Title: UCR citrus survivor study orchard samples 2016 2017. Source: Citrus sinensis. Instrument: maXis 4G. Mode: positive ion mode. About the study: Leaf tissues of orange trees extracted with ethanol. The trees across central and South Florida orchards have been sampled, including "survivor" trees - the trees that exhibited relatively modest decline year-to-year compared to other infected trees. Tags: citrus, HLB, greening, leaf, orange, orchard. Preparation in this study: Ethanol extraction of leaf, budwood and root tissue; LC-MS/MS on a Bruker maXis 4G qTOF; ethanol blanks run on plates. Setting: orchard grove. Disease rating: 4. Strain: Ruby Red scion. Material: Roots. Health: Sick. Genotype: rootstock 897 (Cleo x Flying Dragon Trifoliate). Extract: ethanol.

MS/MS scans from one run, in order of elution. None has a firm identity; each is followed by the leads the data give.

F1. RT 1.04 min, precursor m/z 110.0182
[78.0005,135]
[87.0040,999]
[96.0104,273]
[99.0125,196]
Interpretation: Probably not a sample metabolite as such: magnesium adduct ion, MgC2H7O2Na+.

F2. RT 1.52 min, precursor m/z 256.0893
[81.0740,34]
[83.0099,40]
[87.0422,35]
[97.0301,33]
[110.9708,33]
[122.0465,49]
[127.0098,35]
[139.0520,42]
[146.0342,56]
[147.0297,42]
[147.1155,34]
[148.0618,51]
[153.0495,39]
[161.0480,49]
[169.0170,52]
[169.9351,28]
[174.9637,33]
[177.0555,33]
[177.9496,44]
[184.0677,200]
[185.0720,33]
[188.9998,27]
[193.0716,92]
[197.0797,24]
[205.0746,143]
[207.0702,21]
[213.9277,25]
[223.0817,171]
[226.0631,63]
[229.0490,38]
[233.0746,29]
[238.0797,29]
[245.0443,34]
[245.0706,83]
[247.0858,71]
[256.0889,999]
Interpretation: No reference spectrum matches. No confident formula. Mass differences fit H2O to 238.0797.

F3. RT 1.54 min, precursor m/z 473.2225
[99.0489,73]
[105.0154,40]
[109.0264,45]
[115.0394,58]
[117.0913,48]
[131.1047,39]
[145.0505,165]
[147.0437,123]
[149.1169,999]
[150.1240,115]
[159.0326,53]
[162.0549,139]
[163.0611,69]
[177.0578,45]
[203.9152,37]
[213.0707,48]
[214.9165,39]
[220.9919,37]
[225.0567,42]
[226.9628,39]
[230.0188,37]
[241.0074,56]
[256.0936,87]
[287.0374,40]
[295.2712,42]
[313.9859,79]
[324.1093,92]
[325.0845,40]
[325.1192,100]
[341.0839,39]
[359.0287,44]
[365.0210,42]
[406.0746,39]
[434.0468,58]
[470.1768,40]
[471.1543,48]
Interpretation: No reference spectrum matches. No confident formula. Mass differences fit C12H20O10 to 149.1169. Small ions: 150.1240 C5H16N3O2+, 149.1169 C7H17O3+, 115.0394 C5H7O3+.

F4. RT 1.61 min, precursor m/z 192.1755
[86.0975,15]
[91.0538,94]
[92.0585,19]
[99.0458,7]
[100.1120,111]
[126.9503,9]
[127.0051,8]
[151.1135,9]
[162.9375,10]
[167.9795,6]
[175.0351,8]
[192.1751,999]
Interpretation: Composition C13H22N+; not identified further. A better scan would help confirm this.

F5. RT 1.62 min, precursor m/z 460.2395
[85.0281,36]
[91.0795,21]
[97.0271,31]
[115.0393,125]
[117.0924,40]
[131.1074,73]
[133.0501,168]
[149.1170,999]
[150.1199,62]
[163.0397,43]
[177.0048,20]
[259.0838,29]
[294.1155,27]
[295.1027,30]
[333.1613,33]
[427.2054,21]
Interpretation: Fragment formulas: 149.1170 C7H17O3+, 133.0501 C5H9O4+. Likely formula C18H34O12 ([M+NH4]+, ion C18H38NO12+).

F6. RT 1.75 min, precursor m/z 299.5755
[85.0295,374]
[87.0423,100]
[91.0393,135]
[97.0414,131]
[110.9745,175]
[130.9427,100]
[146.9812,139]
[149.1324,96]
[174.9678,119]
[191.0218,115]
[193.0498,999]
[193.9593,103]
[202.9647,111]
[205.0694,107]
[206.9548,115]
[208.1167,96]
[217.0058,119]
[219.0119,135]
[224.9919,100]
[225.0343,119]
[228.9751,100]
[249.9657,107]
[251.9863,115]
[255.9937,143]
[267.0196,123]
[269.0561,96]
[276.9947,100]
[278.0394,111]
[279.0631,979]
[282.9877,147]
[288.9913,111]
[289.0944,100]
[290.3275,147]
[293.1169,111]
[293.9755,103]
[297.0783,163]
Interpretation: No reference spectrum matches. No confident formula. Small ions: 91.0393 C3H7O3+.

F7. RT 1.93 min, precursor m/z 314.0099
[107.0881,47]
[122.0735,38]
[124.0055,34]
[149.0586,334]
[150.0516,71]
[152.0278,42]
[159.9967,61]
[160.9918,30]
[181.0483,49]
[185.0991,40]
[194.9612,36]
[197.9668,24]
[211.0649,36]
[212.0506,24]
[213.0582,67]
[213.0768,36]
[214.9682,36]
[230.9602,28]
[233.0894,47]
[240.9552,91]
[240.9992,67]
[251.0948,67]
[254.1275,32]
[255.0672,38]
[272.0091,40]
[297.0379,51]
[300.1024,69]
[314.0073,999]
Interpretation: Tentative composition C8H10ClN5NaO3S+. This ion alone may not settle the call.

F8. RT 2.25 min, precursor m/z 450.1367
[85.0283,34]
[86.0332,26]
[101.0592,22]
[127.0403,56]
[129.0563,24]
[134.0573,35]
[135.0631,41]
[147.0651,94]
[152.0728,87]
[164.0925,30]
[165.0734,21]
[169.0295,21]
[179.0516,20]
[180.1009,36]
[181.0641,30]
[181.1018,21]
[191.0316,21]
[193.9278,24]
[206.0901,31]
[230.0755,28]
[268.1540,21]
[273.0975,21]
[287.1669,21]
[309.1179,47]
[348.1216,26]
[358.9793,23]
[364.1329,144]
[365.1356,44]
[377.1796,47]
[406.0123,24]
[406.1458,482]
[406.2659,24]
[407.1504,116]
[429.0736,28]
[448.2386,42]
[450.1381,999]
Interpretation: Tentative composition C19H25NNaO10+. This ion alone may not settle the call.

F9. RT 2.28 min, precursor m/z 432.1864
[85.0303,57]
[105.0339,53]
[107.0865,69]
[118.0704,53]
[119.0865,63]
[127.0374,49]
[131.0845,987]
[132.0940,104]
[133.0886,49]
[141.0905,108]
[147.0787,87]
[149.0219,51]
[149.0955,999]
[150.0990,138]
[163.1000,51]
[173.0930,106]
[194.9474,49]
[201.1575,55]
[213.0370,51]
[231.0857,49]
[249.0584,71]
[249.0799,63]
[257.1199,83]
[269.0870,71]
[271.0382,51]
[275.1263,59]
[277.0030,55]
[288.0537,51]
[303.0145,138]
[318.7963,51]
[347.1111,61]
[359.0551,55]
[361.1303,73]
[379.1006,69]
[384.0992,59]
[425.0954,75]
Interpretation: Tentative composition C19H30NO10+.

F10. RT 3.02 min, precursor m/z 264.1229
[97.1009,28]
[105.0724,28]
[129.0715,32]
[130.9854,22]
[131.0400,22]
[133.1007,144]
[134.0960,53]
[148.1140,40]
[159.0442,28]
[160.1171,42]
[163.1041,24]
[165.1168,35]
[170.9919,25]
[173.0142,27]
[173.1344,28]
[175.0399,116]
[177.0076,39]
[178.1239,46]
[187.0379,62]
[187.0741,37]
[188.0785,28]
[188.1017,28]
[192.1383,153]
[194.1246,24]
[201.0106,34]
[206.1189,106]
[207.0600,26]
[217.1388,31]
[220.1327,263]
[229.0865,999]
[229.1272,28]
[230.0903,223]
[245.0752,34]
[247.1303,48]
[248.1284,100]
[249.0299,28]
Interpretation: Tentative composition C14H18NO4+.

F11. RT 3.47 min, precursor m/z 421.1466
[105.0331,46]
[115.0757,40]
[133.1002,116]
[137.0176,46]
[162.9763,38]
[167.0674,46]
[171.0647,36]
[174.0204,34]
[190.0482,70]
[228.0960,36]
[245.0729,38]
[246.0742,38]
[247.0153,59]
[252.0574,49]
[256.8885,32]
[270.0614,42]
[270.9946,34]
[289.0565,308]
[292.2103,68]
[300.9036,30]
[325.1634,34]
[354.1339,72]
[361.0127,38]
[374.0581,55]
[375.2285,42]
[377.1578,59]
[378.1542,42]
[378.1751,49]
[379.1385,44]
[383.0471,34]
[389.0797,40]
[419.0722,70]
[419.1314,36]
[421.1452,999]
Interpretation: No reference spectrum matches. No confident formula. Mass differences fit CO2 to 377.1578. Small ions: 115.0757 C6H11O2+.

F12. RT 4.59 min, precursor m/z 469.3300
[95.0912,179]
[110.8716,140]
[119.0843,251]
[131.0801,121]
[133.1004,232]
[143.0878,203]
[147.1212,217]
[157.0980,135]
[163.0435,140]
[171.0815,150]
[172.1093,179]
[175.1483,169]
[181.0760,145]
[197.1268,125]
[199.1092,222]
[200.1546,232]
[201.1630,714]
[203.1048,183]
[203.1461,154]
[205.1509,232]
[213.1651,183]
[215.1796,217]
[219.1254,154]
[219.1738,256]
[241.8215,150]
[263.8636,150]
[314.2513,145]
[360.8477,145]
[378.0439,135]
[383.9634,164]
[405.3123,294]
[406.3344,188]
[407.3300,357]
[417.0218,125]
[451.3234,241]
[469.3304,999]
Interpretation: Composition C30H45O4+; not identified further. A better scan would help confirm this.

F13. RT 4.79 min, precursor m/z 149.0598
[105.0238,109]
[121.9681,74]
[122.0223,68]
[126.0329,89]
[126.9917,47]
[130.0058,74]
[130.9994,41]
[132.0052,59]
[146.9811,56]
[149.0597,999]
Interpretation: Tentative composition C9H9O2+.

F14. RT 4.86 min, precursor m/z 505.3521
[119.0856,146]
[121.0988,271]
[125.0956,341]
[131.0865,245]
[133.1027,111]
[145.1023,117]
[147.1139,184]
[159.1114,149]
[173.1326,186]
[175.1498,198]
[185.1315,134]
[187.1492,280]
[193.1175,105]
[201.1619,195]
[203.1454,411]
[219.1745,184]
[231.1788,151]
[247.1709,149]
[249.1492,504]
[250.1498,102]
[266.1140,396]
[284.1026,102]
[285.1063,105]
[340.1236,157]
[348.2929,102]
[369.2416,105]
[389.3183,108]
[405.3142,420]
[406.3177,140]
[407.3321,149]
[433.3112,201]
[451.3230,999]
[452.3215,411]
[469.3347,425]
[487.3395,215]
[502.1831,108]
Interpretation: Fragments: 451.3230 C30H43O3+, 405.3142 C29H41O+, 249.1492 C15H21O3+. Composition C30H49O6+; not identified further.

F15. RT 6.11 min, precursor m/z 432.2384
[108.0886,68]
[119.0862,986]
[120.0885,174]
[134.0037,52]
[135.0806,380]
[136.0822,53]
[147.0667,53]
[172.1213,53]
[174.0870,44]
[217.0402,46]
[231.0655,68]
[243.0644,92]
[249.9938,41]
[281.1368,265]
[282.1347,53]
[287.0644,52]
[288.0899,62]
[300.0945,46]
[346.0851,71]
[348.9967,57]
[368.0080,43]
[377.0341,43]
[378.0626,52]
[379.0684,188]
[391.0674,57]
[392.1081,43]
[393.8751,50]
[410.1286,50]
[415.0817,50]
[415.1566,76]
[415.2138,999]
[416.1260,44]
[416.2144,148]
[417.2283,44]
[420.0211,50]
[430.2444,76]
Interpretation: Peaks explained: 135.0806 C9H11O+, 119.0862 C9H11+. Tentative composition C24H34NO6+.

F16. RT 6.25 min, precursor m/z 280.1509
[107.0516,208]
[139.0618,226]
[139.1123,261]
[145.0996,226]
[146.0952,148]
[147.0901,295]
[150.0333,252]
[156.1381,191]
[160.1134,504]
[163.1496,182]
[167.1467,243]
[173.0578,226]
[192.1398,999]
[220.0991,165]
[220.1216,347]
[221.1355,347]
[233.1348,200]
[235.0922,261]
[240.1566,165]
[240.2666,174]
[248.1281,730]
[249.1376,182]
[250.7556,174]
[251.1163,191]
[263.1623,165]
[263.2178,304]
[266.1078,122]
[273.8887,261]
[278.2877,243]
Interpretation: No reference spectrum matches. No confident formula. Mass differences fit C2H7N to 235.0922. Small ions: 156.1381 C9H18NO+, 139.1123 C9H15O+, 139.0618 C5H7N4O+.
